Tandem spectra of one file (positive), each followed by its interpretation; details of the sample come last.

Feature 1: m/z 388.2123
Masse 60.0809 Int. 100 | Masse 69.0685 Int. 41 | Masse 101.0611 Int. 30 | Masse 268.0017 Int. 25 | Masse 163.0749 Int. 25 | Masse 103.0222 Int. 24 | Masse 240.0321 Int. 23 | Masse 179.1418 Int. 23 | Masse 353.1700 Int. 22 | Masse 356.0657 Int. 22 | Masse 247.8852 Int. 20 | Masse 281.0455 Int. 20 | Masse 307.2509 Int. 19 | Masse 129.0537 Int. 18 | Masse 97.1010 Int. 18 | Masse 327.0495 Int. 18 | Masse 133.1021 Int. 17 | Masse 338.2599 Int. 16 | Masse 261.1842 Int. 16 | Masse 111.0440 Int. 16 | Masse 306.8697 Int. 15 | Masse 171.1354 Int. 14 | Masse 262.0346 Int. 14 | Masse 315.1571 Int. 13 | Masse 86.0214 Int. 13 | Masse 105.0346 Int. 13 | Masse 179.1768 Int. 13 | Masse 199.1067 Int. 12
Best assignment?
Fragments with one fitting formula: 133.1021 C10H13+, 101.0611 C5H9O2+, 97.1010 C7H13+, 60.0809 C3H10N+. Formula: undetermined. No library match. Elutes at 15.4 min.

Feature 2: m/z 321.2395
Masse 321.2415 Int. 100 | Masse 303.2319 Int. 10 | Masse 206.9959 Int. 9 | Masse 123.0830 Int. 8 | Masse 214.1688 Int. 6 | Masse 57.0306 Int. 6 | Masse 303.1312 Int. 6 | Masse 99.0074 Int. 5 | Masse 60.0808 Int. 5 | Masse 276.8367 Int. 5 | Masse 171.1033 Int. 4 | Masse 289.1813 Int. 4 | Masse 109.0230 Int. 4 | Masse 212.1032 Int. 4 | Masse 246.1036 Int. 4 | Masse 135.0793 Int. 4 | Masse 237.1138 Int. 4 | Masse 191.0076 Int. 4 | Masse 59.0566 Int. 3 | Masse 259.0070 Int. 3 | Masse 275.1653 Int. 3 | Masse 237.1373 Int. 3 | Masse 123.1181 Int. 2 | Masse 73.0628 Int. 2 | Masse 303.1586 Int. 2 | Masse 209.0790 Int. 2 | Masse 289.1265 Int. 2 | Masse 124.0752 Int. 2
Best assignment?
Fragments with one fitting formula: 123.1181 C9H15+, 60.0808 C3H10N+. Formula: undetermined. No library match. Elutes at 15.4 min.

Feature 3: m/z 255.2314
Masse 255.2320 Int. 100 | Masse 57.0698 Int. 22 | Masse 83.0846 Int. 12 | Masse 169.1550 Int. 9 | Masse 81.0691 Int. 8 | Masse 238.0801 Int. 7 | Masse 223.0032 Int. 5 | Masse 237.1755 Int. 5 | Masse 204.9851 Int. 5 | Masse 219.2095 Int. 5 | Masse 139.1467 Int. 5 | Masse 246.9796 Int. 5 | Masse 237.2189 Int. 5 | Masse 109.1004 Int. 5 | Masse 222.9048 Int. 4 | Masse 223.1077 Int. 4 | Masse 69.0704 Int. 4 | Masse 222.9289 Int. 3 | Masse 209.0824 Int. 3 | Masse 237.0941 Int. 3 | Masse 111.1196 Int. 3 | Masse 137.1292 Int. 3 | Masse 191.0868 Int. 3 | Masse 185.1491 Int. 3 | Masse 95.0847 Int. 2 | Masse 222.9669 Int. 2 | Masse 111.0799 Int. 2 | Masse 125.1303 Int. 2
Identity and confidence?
Neutral losses: 2 H2O to 219.2095. Best ion formula, uncertain: C16H31O2+. Elutes at 15.3 min.

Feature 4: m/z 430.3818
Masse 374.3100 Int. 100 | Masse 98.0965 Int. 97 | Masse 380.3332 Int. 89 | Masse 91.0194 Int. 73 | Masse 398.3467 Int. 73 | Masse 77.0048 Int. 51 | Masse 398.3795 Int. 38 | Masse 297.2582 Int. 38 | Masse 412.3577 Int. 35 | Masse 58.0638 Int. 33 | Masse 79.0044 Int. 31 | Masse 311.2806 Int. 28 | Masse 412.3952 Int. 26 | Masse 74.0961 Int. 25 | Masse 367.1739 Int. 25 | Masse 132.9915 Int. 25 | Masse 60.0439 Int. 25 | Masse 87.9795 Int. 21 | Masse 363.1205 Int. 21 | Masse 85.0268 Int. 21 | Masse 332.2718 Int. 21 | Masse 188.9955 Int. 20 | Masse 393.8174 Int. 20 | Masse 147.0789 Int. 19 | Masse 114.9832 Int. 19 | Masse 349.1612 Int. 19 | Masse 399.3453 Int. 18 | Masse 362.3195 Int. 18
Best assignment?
Neutral losses: C5H8 to 362.3195. Fragments with one fitting formula: 98.0965 C6H12N+, 74.0961 C4H12N+, 60.0439 C2H6NO+. Formula: undetermined. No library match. Elutes at 15.4 min.

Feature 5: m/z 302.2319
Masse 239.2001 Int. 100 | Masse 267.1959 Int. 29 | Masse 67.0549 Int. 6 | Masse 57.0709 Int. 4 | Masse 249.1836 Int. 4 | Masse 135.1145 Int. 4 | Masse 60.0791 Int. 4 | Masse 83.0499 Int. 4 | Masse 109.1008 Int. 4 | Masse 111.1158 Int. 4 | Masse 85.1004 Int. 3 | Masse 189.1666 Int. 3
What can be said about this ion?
C16H32NO4+; most likely C16H28O4 as [M+NH4]+. No structure assigned. Elutes at 15.3 min.

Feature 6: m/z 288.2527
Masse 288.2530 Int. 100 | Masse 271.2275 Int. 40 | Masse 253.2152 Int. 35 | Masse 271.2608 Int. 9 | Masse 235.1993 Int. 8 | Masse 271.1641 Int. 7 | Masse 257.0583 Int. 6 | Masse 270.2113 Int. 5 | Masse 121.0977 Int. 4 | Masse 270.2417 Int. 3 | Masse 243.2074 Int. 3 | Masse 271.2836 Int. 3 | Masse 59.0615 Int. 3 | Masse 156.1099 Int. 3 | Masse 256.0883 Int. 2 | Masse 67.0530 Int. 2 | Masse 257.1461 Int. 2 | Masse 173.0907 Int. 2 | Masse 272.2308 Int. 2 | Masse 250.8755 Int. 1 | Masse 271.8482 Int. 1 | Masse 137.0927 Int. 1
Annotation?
Neutral losses: H2O + NH3 to 253.2152. Peaks explained: 271.2275 C16H31O3+, 253.2152 C16H29O2+. Best ion formula, uncertain: C16H34NO3+. Elutes at 15.3 min.

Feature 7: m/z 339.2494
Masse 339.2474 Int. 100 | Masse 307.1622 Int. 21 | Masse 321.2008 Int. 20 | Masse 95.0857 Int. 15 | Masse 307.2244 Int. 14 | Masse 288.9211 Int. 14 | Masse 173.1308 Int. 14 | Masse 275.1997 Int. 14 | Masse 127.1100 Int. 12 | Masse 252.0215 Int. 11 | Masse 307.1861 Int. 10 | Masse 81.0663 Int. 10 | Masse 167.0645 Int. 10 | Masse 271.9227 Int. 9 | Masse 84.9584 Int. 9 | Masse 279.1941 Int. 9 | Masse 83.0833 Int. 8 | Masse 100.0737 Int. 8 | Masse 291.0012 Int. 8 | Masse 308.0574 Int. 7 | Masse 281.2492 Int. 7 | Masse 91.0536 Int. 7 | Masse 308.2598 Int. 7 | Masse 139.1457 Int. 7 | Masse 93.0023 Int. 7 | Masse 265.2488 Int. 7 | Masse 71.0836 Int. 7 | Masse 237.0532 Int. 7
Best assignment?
Neutral losses: CH4O to 307.2244, C2H2O3 to 265.2488. Fragments with one fitting formula: 95.0857 C7H11+. Formula: undetermined. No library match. Elutes at 15.3 min.

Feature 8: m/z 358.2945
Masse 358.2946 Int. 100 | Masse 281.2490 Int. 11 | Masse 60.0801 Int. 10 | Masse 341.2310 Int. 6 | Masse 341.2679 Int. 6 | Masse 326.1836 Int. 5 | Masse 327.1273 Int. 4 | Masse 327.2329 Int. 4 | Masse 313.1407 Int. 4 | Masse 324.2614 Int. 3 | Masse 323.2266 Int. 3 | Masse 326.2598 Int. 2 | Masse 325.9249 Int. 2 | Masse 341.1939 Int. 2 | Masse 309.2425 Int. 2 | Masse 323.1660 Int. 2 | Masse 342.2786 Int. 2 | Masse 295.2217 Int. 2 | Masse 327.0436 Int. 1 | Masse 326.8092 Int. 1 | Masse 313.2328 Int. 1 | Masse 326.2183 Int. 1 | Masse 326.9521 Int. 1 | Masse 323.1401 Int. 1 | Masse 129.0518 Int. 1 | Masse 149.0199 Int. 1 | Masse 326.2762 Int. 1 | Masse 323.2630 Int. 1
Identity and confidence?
Neutral losses: NH3 to 341.2679. Fragments with one fitting formula: 60.0801 C3H10N+. Formula candidates: C20H40NO4+ (32% of fragment height). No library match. Elutes at 15.3 min.

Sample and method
Acquired on: 6545 Q-TOF LC/MS
Run type: blank
Project: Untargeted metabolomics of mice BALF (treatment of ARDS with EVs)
